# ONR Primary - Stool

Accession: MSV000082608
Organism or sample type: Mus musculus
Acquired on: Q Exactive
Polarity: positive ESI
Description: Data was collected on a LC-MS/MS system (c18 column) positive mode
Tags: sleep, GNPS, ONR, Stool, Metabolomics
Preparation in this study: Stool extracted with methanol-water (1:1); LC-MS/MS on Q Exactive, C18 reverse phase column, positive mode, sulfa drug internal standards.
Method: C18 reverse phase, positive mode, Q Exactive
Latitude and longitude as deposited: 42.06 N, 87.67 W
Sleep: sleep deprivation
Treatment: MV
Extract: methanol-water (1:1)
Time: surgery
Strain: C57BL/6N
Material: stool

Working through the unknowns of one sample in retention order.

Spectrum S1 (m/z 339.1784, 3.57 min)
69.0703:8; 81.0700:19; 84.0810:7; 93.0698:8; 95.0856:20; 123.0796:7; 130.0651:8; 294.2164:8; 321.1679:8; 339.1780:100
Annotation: Mass differences fit H2O to 321.1679. Candidate ion formulas, none certain: C12H28N4O5P+ 0.70. If right, neutral C12H27N4O5P, [M+H]+. Assuming C12H28N4O5P+: fragment formulas: 321.1679 C12H26N4O4P+, 130.0651 C9H8N+, 95.0856 C7H11+, 93.0698 C7H9+, 84.0810 C5H10N+, 81.0700 C6H9+, 69.0703 C5H9+.

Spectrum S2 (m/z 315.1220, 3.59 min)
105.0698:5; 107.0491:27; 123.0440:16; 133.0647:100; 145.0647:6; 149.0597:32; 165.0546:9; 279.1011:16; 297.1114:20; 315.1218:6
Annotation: Tentatively 6-Hydroxyenterolactone, O=C1OCC(Cc2cccc(O)c2)C1Cc1cc(O)ccc1O or a related isomer (C18H18O5, [M+H]+). Class: Furanoid lignans.
Chance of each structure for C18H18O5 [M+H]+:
5-Hydroxyenterolactone, O=C1OCC(Cc2cccc(O)c2)C1Cc1cc(O)cc(O)c1 26%
4'-Hydroxyenterolactone, O=C1OCC(Cc2ccc(O)c(O)c2)C1Cc1cccc(O)c1 10%
4-Hydroxyenterolactone, O=C1OCC(Cc2cccc(O)c2)C1Cc1ccc(O)c(O)c1 8%
6'-Hydroxyenterolactone, O=C1OCC(Cc2cc(O)ccc2O)C1Cc1cccc(O)c1 4%
6-Hydroxyenterolactone, O=C1OCC(Cc2cccc(O)c2)C1Cc1cc(O)ccc1O 4%
none of these 48%
Peaks:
105.0698 = C8H9+
107.0491 = C7H7O+
123.0440 = C7H7O2+
133.0647 = C9H9O+
145.0647 = C10H9O+
149.0597 = C9H9O2+
165.0546 = C9H9O3+
279.1011 = C18H15O3+
297.1114 = C18H17O4+
315.1218 = C18H19O5+ (precursor)

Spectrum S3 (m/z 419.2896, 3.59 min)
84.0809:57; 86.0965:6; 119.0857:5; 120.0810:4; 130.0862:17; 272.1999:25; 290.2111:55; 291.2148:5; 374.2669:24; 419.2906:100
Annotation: Candidate ion formulas, none certain: C24H39N2O4+ 0.81. If right, neutral C24H38N2O4, [M+H]+. Assuming C24H39N2O4+: fragments: 290.2111 C18H28NO2+, 272.1999 C18H26NO+, 130.0862 C6H12NO2+, 120.0810 C8H10N+, 119.0857 C9H11+, 86.0965 C5H12N+, 84.0809 C5H10N+.

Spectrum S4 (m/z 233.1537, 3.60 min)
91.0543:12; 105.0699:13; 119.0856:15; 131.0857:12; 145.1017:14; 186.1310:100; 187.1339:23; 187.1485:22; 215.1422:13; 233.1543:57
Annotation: Ion formula C15H21O2+; adduct and structure open.

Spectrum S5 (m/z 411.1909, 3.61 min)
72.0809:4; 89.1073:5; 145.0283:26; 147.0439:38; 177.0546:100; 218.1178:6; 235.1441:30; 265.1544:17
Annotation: [M+H]+ of C23H26N2O5, probably COc1cc(C=CC(=O)NCCCCNC(=O)C=Cc2ccc(O)cc2)ccc1O. Class: Cinnamic acids and derivatives.
Chance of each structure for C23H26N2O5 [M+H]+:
COc1cc(C=CC(=O)NCCCCNC(=O)C=Cc2ccc(O)cc2)ccc1O 72%
Coumaroyl feruloylputrescine, COc1cc(C=CC(=O)N(CCCCN)C(=O)C=Cc2ccc(O)cc2)ccc1O 4%
none of these 24%
Peaks:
72.0809 = C4H10N+
89.1073 = C4H13N2+
145.0283 = C9H5O2+
147.0439 = C9H7O2+ coumaroyl acylium
177.0546 = C10H9O3+ feruloyl acylium
218.1178 = C13H16NO2+
235.1441 = C13H19N2O2+
265.1544 = C14H21N2O3+

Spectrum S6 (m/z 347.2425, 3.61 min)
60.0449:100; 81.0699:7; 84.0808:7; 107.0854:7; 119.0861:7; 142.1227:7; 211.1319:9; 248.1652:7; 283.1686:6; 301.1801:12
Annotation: Ion formula probably C18H35O6+. This scan alone may not settle the call. Some main peaks are unassigned, so the spectrum may be mixed.

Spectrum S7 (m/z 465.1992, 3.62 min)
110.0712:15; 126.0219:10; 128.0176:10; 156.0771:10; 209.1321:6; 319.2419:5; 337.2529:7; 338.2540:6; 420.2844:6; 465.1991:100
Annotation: C24H30N2NaO6+; most likely C24H30N2O6 as [M+Na]+. No structure assigned. Class: Cinnamic acids and derivatives. Another ion of the same compound would help confirm this.
Peaks:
209.1321 = C16H17+
465.1991 = C24H30N2NaO6+ (precursor)

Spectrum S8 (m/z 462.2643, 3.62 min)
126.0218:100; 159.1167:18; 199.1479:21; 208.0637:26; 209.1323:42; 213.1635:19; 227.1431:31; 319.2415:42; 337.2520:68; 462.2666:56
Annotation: Ion formula probably C26H40NO4S+. Possibly formed in the source.
Peaks:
126.0218 = C2H8NO3S+
159.1167 = C12H15+
199.1479 = C15H19+
208.0637 = C7H14NO4S+
209.1323 = C16H17+
213.1635 = C16H21+
227.1431 = C16H19O+
319.2415 = C24H31+
337.2520 = C24H33O+
462.2666 = C26H40NO4S+ (precursor)

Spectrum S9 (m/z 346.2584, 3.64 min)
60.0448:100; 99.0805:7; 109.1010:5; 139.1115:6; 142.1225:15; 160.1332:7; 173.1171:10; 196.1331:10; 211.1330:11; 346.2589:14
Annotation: C18H36NO5+; most likely C18H35NO5 as [M+H]+. No structure assigned. This scan alone may not settle the call.
Peaks:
60.0448 = C2H6NO+
99.0805 = C6H11O+
109.1010 = C8H13+
139.1115 = C9H15O+
142.1225 = C8H16NO+
160.1332 = C8H18NO2+
173.1171 = C9H17O3+
346.2589 = C18H36NO5+ (precursor)

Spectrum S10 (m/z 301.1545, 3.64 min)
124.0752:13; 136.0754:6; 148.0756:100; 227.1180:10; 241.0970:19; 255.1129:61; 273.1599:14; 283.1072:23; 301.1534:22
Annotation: Ion formula C17H21N2O3+; adduct and structure open. This scan alone may not settle the call.
Peaks:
124.0752 = C7H10NO+
136.0754 = C8H10NO+
148.0756 = C9H10NO+
227.1180 = C14H15N2O+
241.0970 = C14H13N2O2+
255.1129 = C15H15N2O2+
273.1599 = C16H21N2O2+
301.1534 = C17H21N2O3+ (precursor)

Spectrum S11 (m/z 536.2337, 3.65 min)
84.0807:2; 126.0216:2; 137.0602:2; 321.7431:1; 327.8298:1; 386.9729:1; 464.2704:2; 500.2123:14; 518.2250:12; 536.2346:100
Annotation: Ion formula probably C24H34N5O9+.
Chance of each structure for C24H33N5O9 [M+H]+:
Cc1cc2nc3c(=O)n(CCCCCCC(=O)O)c(=O)[nH]c3nc2cc1NCC(O)C(O)C(O)C(O)CO 6%
Cc1cc2nc3c(=O)[nH]c(=O)nc-3n(CCCCCCC(=O)O)c2cc1NCC(O)C(O)C(O)C(O)CO 5%
none of these 89%
Peaks:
84.0807 = C5H10N+
137.0602 = C8H9O2+
500.2123 = C24H30N5O7+
518.2250 = C24H32N5O8+
536.2346 = C24H34N5O9+ (precursor)

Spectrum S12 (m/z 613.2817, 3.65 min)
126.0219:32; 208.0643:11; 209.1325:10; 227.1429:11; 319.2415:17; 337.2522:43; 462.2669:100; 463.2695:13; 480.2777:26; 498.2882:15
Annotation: Ion formula C26H49N2O10S2+; adduct and structure open.

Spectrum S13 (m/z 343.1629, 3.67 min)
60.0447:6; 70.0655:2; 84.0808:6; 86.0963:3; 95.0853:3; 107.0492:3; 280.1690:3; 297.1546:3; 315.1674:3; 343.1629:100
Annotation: Ion formula probably C17H24N2NaO4+. This scan alone may not settle the call.
Peaks:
60.0447 = C2H6NO+
70.0655 = C4H8N+
84.0808 = C5H10N+
86.0963 = C5H12N+
95.0853 = C7H11+
107.0492 = C7H7O+
315.1674 = C16H24N2NaO3+
343.1629 = C17H24N2NaO4+ (precursor)

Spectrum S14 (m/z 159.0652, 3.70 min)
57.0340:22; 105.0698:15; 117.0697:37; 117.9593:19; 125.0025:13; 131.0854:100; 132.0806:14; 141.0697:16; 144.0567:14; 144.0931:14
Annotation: Ion formula probably C7H11O4+. This scan alone may not settle the call.

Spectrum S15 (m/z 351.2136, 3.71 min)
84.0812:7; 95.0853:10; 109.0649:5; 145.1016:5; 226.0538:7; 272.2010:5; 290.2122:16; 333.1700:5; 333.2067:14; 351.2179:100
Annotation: Low-mass fragments fit 145.1016 C11H13+, 109.0649 C7H9O+, 95.0853 C7H11+, 84.0812 C5H10N+. Often a marker: 84.0812 (lysine or pipecolate immonium); isomers are possible.
